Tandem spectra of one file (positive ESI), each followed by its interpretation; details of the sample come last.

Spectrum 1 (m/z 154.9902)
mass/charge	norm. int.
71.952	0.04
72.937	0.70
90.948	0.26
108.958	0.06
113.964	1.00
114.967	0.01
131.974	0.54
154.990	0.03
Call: Reads as inorganic or metal-containing ion. Elutes at 320 s.

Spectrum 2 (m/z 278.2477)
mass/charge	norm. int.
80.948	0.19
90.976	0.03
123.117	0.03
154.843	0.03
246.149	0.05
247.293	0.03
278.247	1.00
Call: Best ion formula, uncertain: C18H32NO+. This scan alone may not settle the call. Elutes at 321 s.

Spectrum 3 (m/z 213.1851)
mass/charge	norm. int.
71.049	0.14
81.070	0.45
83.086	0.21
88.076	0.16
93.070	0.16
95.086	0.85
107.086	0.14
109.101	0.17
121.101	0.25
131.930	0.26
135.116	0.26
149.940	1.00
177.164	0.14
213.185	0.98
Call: Ion C13H25O2+, likely [M+H]+ of C13H24O2; structure open. Elutes at 321 s.
Annotated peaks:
213.185 C13H25O2+ (precursor)
177.164 C13H21+ (2 H2O lost)
135.116 C10H15+ (C3H10O2 lost)
109.101 C8H13+ (C5H12O2 lost)
107.086 C8H11+ (C5H14O2 lost)
95.086 C7H11+ (C6H14O2 lost)
93.070 C7H9+ (C6H16O2 lost)
83.086 C6H11+ (C7H14O2 lost)
81.070 C6H9+ (C7H16O2 lost)
71.049 C4H7O+ (C9H18O lost)

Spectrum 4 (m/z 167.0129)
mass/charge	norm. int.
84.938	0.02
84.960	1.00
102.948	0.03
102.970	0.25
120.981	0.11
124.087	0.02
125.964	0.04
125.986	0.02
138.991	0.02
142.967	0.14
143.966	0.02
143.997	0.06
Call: Reads as inorganic or metal-containing ion. Elutes at 325 s.

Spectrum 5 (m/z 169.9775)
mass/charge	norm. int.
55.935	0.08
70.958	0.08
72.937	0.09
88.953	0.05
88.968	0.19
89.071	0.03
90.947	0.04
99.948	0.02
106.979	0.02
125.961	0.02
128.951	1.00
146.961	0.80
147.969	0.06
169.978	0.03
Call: Reads as inorganic or metal-containing ion. Elutes at 328 s.

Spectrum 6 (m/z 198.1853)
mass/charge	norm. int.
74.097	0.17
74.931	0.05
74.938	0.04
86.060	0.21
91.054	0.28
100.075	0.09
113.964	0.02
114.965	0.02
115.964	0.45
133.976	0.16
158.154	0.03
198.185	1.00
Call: Best ion formula, uncertain: C12H24NO+. Elutes at 328 s.
Annotated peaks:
198.185 C12H24NO+ (precursor)
158.154 C9H20NO+ (C3H4 lost)
100.075 C5H10NO+ (C7H14 lost)
91.054 C7H7+ (C5H17NO lost)
86.060 C4H8NO+ (C8H16 lost)
74.097 C4H12N+ (C8H12O lost)

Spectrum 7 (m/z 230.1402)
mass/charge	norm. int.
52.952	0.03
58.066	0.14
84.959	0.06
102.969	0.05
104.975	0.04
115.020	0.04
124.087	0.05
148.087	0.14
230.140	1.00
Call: Ion C12H16N5+, likely [M+H]+ of C12H15N5; structure open. This scan alone may not settle the call. Elutes at 330 s.
Annotated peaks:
230.140 C12H16N5+ (precursor)
148.087 C8H10N3+ (C4H6N2 lost)
124.087 C6H10N3+ (C6H6N2 lost)
58.066 C3H8N+ (C9H8N4 lost)

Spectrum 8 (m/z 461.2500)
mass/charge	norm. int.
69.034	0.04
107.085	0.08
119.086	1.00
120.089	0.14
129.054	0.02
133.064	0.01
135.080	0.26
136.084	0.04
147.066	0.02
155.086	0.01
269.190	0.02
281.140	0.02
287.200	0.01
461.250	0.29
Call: Best ion formula, uncertain: C24H38NaO7+. This scan alone may not settle the call. Elutes at 331 s.
Annotated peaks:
461.250 C24H38NaO7+ (precursor)
135.080 C9H11O+
119.086 C9H11+
107.085 C8H11+

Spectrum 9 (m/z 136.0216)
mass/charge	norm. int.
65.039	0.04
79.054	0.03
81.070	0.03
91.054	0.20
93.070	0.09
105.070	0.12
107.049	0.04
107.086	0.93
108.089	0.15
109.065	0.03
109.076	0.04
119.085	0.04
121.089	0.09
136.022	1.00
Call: No formula scored well. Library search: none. Elutes at 331 s.

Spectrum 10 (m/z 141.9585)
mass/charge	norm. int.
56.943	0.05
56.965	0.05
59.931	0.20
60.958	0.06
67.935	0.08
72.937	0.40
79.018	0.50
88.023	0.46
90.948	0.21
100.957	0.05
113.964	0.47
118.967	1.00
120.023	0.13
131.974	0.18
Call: Reads as inorganic or metal-containing ion. Elutes at 332 s.

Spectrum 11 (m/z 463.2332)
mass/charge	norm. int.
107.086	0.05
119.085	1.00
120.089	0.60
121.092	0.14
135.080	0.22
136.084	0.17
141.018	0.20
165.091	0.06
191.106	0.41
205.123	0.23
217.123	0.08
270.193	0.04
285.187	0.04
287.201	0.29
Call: Best ion formula, uncertain: C25H35O8+. This scan alone may not settle the call. Elutes at 335 s.
Annotated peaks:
287.201 C19H27O2+ (C6H8O6 lost)
217.123 C14H17O2+
205.123 C13H17O2+
191.106 C12H15O2+
165.091 C10H13O2+
141.018 C6H5O4+
135.080 C9H11O+
119.085 C9H11+
107.086 C8H11+

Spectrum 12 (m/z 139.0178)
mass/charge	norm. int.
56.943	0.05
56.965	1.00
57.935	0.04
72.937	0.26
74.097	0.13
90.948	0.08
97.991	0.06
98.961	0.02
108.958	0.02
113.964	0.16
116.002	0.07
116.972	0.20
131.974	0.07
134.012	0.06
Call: Reads as inorganic or metal-containing ion. Elutes at 336 s.

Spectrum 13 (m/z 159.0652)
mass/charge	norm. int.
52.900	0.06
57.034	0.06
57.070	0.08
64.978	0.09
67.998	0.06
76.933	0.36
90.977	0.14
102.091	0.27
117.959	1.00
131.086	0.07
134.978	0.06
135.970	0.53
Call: Reads as inorganic or metal-containing ion. This scan alone may not settle the call. Elutes at 336 s.

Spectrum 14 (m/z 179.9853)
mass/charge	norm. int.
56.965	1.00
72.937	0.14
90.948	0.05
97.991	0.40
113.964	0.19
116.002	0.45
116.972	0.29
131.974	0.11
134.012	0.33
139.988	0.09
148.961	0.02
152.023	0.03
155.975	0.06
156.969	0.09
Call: Reads as inorganic or metal-containing ion. Elutes at 336 s.

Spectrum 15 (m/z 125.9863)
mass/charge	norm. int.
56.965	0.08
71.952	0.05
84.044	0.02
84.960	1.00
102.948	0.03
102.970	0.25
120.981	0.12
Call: Probably not a sample metabolite as such: calcium adduct ion, CaC3H4NO2+. Elutes at 337 s.

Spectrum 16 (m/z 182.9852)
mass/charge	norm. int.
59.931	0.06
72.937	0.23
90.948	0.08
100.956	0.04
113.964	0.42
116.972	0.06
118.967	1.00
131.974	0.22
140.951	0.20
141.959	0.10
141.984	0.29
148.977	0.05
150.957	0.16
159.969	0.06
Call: Reads as inorganic or metal-containing ion. Elutes at 337 s.

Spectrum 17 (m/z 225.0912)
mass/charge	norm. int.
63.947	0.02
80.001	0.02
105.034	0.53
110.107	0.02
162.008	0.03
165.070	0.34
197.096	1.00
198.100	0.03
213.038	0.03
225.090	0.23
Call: Tentatively methyl 2-hydroxy-2,2-diphenylacetate, COC(=O)C(O)(c1ccccc1)c1ccccc1 (C15H14O3, [M+H-H2O]+). Elutes at 337 s.
Annotated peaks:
225.090 C15H13O2+ (precursor)
197.096 C14H13O+ (CO lost)
165.070 C13H9+ (C2H4O2 lost)
105.034 C7H5O+ (C8H8O lost)
Candidates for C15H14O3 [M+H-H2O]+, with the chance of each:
methyl 2-hydroxy-2,2-diphenylacetate, COC(=O)C(O)(c1ccccc1)c1ccccc1 (68%)
something else (32%)

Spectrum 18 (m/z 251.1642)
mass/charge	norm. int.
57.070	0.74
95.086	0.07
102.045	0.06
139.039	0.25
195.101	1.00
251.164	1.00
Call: Tentatively 3,5-Di-Tert-Butyl-4-Hydroxybenzoic Acid, CC(C)(C)c1cc(C(=O)O)cc(C(C)(C)C)c1O (C15H22O3, [M+H]+). Class: Benzene and substituted derivatives. Elutes at 338 s.
Annotated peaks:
251.164 C15H23O3+ (precursor)
195.101 C11H15O3+ (C4H8 lost)
139.039 C7H7O3+ (C8H16 lost)
95.086 C7H11+ (C8H12O3 lost)
57.070 C4H9+ (C11H14O3 lost)
Candidates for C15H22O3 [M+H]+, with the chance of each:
3,5-Di-Tert-Butyl-4-Hydroxybenzoic Acid, CC(C)(C)c1cc(C(=O)O)cc(C(C)(C)C)c1O (54%)
something else (46%)

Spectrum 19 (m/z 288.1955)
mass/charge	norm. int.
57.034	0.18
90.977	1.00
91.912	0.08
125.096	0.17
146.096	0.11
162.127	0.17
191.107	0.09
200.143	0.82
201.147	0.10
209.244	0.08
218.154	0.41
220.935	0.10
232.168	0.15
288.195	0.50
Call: Best ion formula, uncertain: C18H26NO2+. This scan alone may not settle the call. Elutes at 339 s.
Annotated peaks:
288.195 C18H26NO2+ (precursor)
218.154 C14H20NO+ (C4H6O lost)
200.143 C14H18N+ (C4H8O2 lost)
191.107 C12H15O2+ (C6H11N lost)
162.127 C11H16N+ (C7H10O2 lost)
146.096 C10H12N+ (C8H14O2 lost)
125.096 C8H13O+ (C10H13NO lost)
57.034 C3H5O+

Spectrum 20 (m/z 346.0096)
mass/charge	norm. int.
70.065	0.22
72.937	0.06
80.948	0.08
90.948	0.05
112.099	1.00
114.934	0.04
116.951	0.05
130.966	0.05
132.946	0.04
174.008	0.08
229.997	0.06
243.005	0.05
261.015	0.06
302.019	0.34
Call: Precursor loses CO2 to 302.019. Small ions: 70.065 C4H8N+. No formula scored well. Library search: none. Elutes at 340 s.

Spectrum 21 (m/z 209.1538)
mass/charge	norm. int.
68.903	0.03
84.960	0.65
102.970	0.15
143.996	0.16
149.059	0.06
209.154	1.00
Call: Best ion formula, uncertain: C13H21O2+. This scan alone may not settle the call. Elutes at 340 s.

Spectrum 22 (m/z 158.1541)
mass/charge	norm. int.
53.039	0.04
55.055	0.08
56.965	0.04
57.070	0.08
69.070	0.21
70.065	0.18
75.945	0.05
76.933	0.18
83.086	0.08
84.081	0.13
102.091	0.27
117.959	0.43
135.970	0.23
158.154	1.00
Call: Best ion formula, uncertain: C9H20NO+. Elutes at 341 s.
Annotated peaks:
158.154 C9H20NO+ (precursor)
102.091 C5H12NO+ (C4H8 lost)
84.081 C5H10N+ (C4H10O lost)
83.086 C6H11+ (C3H9NO lost)
70.065 C4H8N+ (C5H12O lost)
69.070 C5H9+ (C4H11NO lost)
57.070 C4H9+ (C5H11NO lost)
55.055 C4H7+ (C5H13NO lost)
53.039 C4H5+ (C5H15NO lost)

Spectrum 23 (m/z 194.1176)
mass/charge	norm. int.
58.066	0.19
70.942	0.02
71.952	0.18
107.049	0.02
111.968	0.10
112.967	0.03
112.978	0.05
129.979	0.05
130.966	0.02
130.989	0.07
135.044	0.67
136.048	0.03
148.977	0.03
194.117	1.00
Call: Ion C11H16NO2+, likely [M]+ of C11H16NO2; structure open. Elutes at 342 s.
Annotated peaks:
194.117 C11H16NO2+ (precursor)
135.044 C8H7O2+ (C3H9N lost)
58.066 C3H8N+ (C8H8O2 lost)
Candidates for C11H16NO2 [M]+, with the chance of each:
(4-carboxyphenyl)methyl-trimethylazanium, C[N+](C)(C)Cc1ccc(C(=O)O)cc1 (48%)
(3-carboxyphenyl)methyl-trimethylazanium, C[N+](C)(C)Cc1cccc(C(=O)O)c1 (3%)
something else (49%)

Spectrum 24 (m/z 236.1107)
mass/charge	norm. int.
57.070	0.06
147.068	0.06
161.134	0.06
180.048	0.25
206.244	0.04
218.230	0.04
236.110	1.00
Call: Best ion formula, uncertain: C13H18NOS+. Elutes at 343 s.
Annotated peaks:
236.110 C13H18NOS+ (precursor)
180.048 C9H10NOS+ (C4H8 lost)
147.068 C9H9NO+•
57.070 C4H9+ (C9H9NOS lost)

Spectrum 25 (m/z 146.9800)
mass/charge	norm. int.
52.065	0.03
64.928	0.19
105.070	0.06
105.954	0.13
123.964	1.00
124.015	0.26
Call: Reads as inorganic or metal-containing ion. This scan alone may not settle the call. Elutes at 346 s.

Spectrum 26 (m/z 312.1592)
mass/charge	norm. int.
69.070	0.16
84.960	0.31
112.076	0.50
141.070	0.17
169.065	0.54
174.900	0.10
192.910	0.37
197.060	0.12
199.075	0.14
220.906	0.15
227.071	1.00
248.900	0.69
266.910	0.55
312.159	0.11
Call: [M+H]+ of C19H21NO3, probably Piperettine, O=C(C=CC=CC=Cc1ccc2c(c1)OCO2)N1CCCCC1. This scan alone may not settle the call. Elutes at 347 s.
Annotated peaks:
312.159 C19H22NO3+ (precursor)
227.071 C14H11O3+ from *C(=O)C=CC=CC=Cc1ccc2c(c1)OCO2
199.075 C13H11O2+ from *C=CC=CC=Cc1ccc2c(c1)OCO2
197.060 C13H9O2+ (C6H13NO lost)
169.065 C12H9O+ (C7H13NO2 lost)
141.070 C11H9+ (C8H13NO3 lost)
112.076 C6H10NO+ from *C(=O)N1CCCCC1
69.070 C5H9+
Candidates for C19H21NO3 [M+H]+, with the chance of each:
Piperettine, O=C(C=CC=CC=Cc1ccc2c(c1)OCO2)N1CCCCC1 (71%)
something else (29%)

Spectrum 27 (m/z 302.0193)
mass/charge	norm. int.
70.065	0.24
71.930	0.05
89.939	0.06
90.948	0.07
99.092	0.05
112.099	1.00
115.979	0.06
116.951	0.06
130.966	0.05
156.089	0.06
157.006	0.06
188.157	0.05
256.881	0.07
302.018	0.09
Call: Reads as inorganic or metal-containing ion. This scan alone may not settle the call. Elutes at 348 s.

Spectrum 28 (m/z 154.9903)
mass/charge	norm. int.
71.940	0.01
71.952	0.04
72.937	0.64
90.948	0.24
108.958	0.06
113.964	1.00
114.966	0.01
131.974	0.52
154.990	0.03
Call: Reads as inorganic or metal-containing ion. Elutes at 350 s.

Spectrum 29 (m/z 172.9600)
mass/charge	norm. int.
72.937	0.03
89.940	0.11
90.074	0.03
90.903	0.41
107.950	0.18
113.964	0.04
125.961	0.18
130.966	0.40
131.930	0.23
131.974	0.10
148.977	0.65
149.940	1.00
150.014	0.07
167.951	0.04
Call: Reads as inorganic or metal-containing ion. Elutes at 353 s.

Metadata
Source: Homo sapiens
Instrument: Q Exactive
Material: blood plasma
Sampling clock time: 11:15
Time: Visit2
Extract: methanol-water (4:1)
Method: C18 positive mode Q Exactive
Clinical group: sleep deprivation
Study: ONR Primary - Human-Plasma
